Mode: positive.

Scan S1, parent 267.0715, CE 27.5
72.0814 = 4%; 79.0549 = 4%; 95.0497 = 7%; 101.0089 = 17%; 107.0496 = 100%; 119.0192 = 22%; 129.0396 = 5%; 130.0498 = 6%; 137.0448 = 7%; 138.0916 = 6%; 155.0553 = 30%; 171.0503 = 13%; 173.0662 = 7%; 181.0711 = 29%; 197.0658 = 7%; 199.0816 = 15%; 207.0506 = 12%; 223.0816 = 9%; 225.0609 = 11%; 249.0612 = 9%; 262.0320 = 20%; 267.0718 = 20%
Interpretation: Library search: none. Ranked ion formulas (unconfirmed): C9H15O9+ 0.82. Assuming C9H15O9+: assigned ions: 249.0612 C9H13O8+, 225.0609 C7H13O8+, 223.0816 C8H15O7+, 207.0506 C7H11O7+, 197.0658 C6H13O7+, 181.0711 C6H13O6+, 171.0503 C4H11O7+, 155.0553 C4H11O6+, 137.0448 C4H9O5+, 107.0496 C7H7O+, 95.0497 C6H7O+, 79.0549 C6H7+. Mass differences fit C2H2O to 225.0609, C2H4O2 to 207.0506, C3H2O3 to 181.0711.

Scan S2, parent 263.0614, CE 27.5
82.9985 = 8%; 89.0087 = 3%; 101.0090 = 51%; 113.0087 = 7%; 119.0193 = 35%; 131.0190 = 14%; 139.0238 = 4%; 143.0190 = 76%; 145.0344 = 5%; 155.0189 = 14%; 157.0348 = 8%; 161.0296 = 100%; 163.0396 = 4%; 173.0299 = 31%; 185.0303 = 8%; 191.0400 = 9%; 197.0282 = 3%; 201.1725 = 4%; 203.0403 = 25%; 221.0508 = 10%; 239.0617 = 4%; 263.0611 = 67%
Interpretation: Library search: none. No confident formula. Mass differences fit C2H4O2 to 203.0403, C5H8O4 to 131.0190, C6H10O5 to 101.0090.

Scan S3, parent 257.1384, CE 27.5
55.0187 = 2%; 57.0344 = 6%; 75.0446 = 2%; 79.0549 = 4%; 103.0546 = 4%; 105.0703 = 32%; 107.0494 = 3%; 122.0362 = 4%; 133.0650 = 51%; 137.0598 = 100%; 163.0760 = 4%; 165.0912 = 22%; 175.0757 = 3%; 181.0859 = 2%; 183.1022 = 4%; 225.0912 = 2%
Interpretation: [M+H]+ of C13H20O5; best candidate, uncertain: 2-[4-(3-Hydroxypropyl)-2-methoxyphenoxy]-1,3-propanediol, COc1cc(CCCO)ccc1OC(CO)CO.
Possible structures for C13H20O5 [M+H]+ (probability): 2-[4-(3-Hydroxypropyl)-2-methoxyphenoxy]-1,3-propanediol, COc1cc(CCCO)ccc1OC(CO)CO: 0.65; other: 0.35
Annotated peaks: 57.0344: C3H5O+; 103.0546: C8H7+; 105.0703: C8H9+; 133.0650: C9H9O+; 137.0598: C8H9O2+; 165.0912: C10H13O2+ (C3H8O3 lost)

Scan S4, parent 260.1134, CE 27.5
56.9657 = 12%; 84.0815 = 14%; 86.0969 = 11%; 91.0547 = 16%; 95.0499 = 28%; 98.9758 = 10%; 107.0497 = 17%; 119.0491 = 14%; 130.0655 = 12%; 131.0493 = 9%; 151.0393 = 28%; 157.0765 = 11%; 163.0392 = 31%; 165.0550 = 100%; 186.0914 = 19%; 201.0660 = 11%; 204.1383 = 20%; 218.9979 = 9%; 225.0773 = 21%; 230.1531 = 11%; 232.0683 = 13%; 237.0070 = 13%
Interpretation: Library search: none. Ranked ion formulas (unconfirmed): C11H18NO6+ 0.40. Mass differences fit H2O + NH3 to 225.0773, C6H8O6 to 84.0815. Small ions: 157.0765 C10H9N2+, 107.0497 C7H7O+, 95.0499 C6H7O+, 91.0547 C7H7+, 86.0969 C5H12N+, 84.0815 C5H10N+. Commonly read as 91.0547 (benzyl or tropylium), though other structures fit.

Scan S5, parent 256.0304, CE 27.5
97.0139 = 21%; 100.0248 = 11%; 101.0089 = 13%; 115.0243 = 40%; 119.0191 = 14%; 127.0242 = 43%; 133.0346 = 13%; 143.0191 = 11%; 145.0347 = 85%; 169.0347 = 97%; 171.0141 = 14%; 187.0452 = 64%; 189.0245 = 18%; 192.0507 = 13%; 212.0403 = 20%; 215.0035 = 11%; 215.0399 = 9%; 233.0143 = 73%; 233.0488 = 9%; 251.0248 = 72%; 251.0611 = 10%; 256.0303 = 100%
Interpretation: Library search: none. No confident formula. Mass differences fit CO2 to 212.0403.

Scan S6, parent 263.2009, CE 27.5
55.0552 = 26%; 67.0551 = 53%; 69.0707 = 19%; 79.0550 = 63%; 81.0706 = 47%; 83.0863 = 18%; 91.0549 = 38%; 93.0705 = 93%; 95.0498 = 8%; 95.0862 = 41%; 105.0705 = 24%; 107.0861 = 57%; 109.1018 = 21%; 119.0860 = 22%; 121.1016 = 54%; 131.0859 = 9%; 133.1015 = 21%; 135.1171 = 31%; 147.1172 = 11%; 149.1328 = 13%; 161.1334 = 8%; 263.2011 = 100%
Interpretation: Tentatively the lipid FA 17:3;O (C17H28O3, [M+H-H2O]+).
Annotated peaks: 55.0552: C4H7+; 67.0551: C5H7+; 69.0707: C5H9+; 79.0550: C6H7+; 81.0706: C6H9+; 83.0863: C6H11+; 91.0549: C7H7+; 93.0705: C7H9+; 95.0498: C6H7O+; 95.0862: C7H11+; 105.0705: C8H9+; 107.0861: C8H11+; 109.1018: C8H13+; 119.0860: C9H11+; 121.1016: C9H13+; 131.0859: C10H11+; 133.1015: C10H13+; 135.1171: C10H15+; 147.1172: C11H15+; 149.1328: C11H17+; 161.1334: C12H17+; 263.2011: precursor

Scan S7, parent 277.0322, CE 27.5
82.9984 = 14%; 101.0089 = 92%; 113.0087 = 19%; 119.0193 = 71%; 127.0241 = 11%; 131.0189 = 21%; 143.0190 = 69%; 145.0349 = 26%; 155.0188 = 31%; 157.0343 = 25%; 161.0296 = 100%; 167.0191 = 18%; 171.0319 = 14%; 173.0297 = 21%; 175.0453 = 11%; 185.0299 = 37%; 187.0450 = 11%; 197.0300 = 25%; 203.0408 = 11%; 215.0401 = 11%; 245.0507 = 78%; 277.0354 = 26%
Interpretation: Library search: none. No confident formula.

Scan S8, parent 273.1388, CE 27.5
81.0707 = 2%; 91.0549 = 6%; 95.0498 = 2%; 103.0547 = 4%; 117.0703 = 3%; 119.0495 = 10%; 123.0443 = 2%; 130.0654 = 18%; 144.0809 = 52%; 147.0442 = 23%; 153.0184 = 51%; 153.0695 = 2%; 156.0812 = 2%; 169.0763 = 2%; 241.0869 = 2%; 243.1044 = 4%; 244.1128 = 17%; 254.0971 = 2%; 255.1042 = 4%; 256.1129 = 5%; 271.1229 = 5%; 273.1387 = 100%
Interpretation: Likely formula C19H16N2 ([M+H]+, ion C19H17N2+).
Annotated peaks: 91.0549: C7H7+; 103.0547: C8H7+; 117.0703: C9H9+; 130.0654: C9H8N+; 144.0809: C10H10N+; 156.0812: C11H10N+; 244.1128: C18H14N+ (CH3N lost); 256.1129: C19H14N+ (NH3 lost); 273.1387: precursor

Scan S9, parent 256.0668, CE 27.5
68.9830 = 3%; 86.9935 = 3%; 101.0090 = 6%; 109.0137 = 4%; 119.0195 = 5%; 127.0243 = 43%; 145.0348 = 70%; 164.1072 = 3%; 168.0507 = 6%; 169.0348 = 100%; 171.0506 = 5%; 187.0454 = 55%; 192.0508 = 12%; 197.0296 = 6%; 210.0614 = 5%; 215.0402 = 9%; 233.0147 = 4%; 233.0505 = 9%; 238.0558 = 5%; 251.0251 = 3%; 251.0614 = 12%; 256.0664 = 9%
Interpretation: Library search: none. No confident formula. Mass differences fit CH2O2 + H2O to 192.0508, C5H7NO3 to 127.0243.

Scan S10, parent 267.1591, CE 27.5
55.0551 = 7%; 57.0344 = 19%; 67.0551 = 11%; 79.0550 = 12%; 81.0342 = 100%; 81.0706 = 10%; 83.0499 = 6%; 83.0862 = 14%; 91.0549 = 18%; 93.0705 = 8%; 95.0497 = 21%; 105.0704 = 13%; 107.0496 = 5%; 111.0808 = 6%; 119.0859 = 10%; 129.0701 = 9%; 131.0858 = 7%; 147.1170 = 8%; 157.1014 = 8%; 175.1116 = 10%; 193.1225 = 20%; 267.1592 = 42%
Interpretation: Likely formula C15H22O4 ([M+H]+, ion C15H23O4+).
Possible structures for C15H22O4 [M+H]+ (probability): O=C(CCCCCCCc1ccco1)OCC1CO1 (in silico): 0.14; other: 0.86
Annotated peaks: 55.0551: C4H7+; 57.0344: C3H5O+; 67.0551: C5H7+; 79.0550: C6H7+; 81.0342: C5H5O+; 81.0706: C6H9+; 83.0499: C5H7O+; 83.0862: C6H11+; 91.0549: C7H7+; 93.0705: C7H9+; 95.0497: C6H7O+; 105.0704: C8H9+; 107.0496: C7H7O+; 111.0808: C7H11O+; 119.0859: C9H11+; 129.0701: C10H9+; 131.0858: C10H11+; 147.1170: C11H15+; 157.1014: C12H13+; 175.1116: C12H15O+ (C3H8O3 lost); 193.1225: C12H17O2+ (C3H6O2 lost); 267.1592: precursor

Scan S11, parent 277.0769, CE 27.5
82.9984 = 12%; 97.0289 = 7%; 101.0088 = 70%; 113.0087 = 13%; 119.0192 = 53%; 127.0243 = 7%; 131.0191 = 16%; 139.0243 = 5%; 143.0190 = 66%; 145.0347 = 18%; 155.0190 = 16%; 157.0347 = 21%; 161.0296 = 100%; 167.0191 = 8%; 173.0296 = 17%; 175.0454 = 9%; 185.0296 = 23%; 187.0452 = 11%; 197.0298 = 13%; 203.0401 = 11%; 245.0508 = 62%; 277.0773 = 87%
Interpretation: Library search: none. No confident formula. Mass differences fit CH4O to 245.0508, C5H8O4 to 145.0347, C6H10O4 to 131.0191.

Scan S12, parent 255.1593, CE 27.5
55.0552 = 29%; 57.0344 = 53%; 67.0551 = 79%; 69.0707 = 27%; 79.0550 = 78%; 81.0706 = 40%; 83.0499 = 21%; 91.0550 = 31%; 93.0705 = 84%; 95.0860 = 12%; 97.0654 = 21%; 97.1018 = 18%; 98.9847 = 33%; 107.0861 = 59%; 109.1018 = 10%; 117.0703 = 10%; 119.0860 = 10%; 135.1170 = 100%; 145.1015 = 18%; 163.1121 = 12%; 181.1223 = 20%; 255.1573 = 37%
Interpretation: Likely formula C14H22O4 ([M+H]+, ion C14H23O4+).
Annotated peaks: 55.0552: C4H7+; 57.0344: C3H5O+; 67.0551: C5H7+; 69.0707: C5H9+; 79.0550: C6H7+; 81.0706: C6H9+; 83.0499: C5H7O+; 91.0550: C7H7+; 93.0705: C7H9+; 95.0860: C7H11+; 97.0654: C6H9O+; 97.1018: C7H13+; 107.0861: C8H11+; 109.1018: C8H13+; 117.0703: C9H9+; 119.0860: C9H11+; 135.1170: C10H15+; 145.1015: C11H13+; 163.1121: C11H15O+ (C3H8O3 lost); 181.1223: C11H17O2+ (C3H6O2 lost); 255.1573: precursor

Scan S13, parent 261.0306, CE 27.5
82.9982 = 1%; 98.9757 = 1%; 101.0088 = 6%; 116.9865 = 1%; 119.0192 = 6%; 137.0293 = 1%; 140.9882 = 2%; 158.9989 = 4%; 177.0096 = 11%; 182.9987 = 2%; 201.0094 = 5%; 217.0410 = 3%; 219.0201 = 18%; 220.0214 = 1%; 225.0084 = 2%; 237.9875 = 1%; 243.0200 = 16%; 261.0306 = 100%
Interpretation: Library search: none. Ranked ion formulas (unconfirmed): C10H10N2NaO3S+ 0.19; C5H14N2O6PS+ 0.13. Mass differences fit H2O to 243.0200, C2H2O to 219.0201, CO2 to 217.0410, C2H4O2 to 201.0094.

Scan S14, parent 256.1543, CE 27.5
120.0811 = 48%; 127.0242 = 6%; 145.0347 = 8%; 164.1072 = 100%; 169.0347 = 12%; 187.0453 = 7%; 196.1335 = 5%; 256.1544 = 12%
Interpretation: Ion formula probably C13H22NO4+.
Annotated peaks: 120.0811: C8H10N+; 164.1072: C10H14NO+ (C3H8O3 lost); 196.1335: C11H18NO2+ (C2H4O2 lost); 256.1544: precursor

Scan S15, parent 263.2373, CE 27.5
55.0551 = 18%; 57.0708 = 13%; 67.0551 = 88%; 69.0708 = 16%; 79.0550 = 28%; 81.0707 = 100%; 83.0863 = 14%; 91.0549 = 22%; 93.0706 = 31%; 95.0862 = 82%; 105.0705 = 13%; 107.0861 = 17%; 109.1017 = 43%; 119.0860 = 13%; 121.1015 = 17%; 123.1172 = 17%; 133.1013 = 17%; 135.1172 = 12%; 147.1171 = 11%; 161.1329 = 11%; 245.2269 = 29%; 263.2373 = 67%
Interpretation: Ion formula C18H31O+; adduct and structure open.
Annotated peaks: 55.0551: C4H7+; 57.0708: C4H9+; 67.0551: C5H7+; 69.0708: C5H9+; 79.0550: C6H7+; 81.0707: C6H9+; 83.0863: C6H11+; 91.0549: C7H7+; 93.0706: C7H9+; 95.0862: C7H11+; 105.0705: C8H9+; 107.0861: C8H11+; 109.1017: C8H13+; 119.0860: C9H11+; 121.1015: C9H13+; 123.1172: C9H15+; 133.1013: C10H13+; 135.1172: C10H15+; 147.1171: C11H15+; 161.1329: C12H17+; 245.2269: C18H29+ (H2O lost); 263.2373: precursor

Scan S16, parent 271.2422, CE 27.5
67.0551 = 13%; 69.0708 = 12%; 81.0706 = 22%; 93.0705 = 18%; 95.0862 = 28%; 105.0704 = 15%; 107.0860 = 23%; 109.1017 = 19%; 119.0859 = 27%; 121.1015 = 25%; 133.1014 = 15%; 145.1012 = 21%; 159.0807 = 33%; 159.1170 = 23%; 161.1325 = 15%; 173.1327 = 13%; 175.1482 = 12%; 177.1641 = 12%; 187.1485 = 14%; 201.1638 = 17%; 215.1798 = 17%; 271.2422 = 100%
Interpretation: Ion formula C20H31+; adduct and structure open.
Annotated peaks: 67.0551: C5H7+; 69.0708: C5H9+; 81.0706: C6H9+; 93.0705: C7H9+; 95.0862: C7H11+; 105.0704: C8H9+; 107.0860: C8H11+; 109.1017: C8H13+; 119.0859: C9H11+; 121.1015: C9H13+; 133.1014: C10H13+; 145.1012: C11H13+; 159.1170: C12H15+; 161.1325: C12H17+; 173.1327: C13H17+ (C7H14 lost); 175.1482: C13H19+ (C7H12 lost); 177.1641: C13H21+ (C7H10 lost); 187.1485: C14H19+ (C6H12 lost); 201.1638: C15H21+ (C5H10 lost); 215.1798: C16H23+ (C4H8 lost); 271.2422: precursor

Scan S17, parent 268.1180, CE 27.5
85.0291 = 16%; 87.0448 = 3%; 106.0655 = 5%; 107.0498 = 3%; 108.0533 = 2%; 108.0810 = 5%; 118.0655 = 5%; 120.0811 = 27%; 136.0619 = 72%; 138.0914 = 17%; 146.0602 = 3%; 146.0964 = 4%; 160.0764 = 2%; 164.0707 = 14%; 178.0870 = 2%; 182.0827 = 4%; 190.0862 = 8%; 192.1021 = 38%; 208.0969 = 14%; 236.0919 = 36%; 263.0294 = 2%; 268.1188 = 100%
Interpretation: Ion formula probably C13H18NO5+.
Possible structures for C13H17NO5 [M+H]+ (probability): Dimethachlor Metabolite SYN 530561, COCCN(C(=O)CO)c1c(C)cccc1C(=O)O: 0.19; COCCCN1CC23C=CC(O2)C(C(=O)O)C3C1=O: 0.14; dimethyl 2-[4-(dimethylamino)phenyl]-2-hydroxypropanedioate, COC(=O)C(O)(C(=O)OC)c1ccc(N(C)C)cc1: 0.04; other: 0.63
Annotated peaks: 85.0291: C4H5O2+; 87.0448: C4H7O2+; 106.0655: C7H8N+; 107.0498: C7H7O+; 108.0810: C7H10N+; 118.0655: C8H8N+; 120.0811: C8H10N+; 138.0914: C8H12NO+; 146.0964: C10H12N+; 164.0707: C9H10NO2+; 190.0862: C11H12NO2+ (C2H6O3 lost); 192.1021: C11H14NO2+ (C2H4O3 lost); 208.0969: C11H14NO3+ (C2H4O2 lost); 236.0919: C12H14NO4+ (CH4O lost); 268.1188: precursor

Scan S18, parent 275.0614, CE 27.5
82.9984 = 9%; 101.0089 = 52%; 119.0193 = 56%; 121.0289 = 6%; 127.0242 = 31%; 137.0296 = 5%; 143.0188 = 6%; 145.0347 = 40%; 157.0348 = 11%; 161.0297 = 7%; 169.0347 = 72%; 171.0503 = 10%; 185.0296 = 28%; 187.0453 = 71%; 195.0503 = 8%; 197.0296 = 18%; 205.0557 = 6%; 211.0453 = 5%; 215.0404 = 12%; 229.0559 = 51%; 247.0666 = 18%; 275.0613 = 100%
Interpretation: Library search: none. No confident formula. Mass differences fit CO to 247.0666, CH2O2 to 229.0559, C2H4O2 to 215.0404.

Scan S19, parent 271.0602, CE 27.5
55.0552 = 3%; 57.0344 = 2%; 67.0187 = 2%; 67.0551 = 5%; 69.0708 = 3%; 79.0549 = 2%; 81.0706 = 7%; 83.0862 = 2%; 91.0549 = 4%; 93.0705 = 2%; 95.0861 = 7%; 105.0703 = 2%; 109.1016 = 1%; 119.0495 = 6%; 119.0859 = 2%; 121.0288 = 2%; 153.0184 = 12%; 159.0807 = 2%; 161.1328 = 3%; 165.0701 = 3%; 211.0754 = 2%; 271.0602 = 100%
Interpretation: Ion formula C15H11O5+; adduct and structure open.

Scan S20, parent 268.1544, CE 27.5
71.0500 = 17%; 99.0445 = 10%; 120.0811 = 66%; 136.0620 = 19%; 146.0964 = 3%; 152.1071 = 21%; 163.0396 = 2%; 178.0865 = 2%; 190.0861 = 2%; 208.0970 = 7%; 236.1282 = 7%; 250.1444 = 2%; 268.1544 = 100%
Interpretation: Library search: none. Ranked ion formulas (unconfirmed): C14H22NO4+ 0.83. Assuming C14H22NO4+: fragments: 236.1282 C13H18NO3+, 208.0970 C11H14NO3+, 152.1071 C9H14NO+, 120.0811 C8H10N+, 99.0445 C5H7O2+, 71.0500 C4H7O+. Mass differences fit CH4O to 236.1282.

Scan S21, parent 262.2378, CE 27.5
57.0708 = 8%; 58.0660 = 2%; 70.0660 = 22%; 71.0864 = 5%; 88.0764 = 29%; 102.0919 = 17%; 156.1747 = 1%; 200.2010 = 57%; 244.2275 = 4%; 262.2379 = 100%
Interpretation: [M+H]+ of C14H31NO3, probably 2-[2-(2-hydroxyethoxy)ethyl-octylamino]ethanol, CCCCCCCCN(CCO)CCOCCO.
Possible structures for C14H31NO3 [M+H]+ (probability): 2-[2-(2-hydroxyethoxy)ethyl-octylamino]ethanol, CCCCCCCCN(CCO)CCOCCO: 0.70; other: 0.30
Annotated peaks: 57.0708: C4H9+ (piece *CCCC); 70.0660: C4H8N+; 71.0864: C5H11+ (piece *CCCCC); 88.0764: C4H10NO+; 102.0919: C5H12NO+; 200.2010: C12H26NO+ (piece *CCN(CCO)CCCCCCCC); 244.2275: C14H30NO2+ (H2O lost); 262.2379: precursor

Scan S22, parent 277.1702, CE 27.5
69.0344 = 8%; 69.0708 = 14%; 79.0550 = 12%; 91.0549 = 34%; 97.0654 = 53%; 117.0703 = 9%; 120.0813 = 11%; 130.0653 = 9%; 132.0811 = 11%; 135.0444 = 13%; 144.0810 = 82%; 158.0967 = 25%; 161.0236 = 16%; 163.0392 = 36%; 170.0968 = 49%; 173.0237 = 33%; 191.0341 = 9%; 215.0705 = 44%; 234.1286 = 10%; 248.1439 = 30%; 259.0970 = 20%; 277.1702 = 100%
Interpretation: Ion formula probably C19H21N2+.
Annotated peaks: 69.0708: C5H9+; 79.0550: C6H7+; 91.0549: C7H7+; 117.0703: C9H9+; 120.0813: C8H10N+; 130.0653: C9H8N+; 132.0811: C9H10N+; 144.0810: C10H10N+; 158.0967: C11H12N+; 170.0968: C12H12N+; 234.1286: C17H16N+ (C2H5N lost); 248.1439: C18H18N+ (CH3N lost); 277.1702: precursor

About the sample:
Organism listed for the study: Nyssa sinensis
Instrument: Q Exactive
Title: Reference metabolome of Nyssa sinensis, several tissues, redundant spectra removed
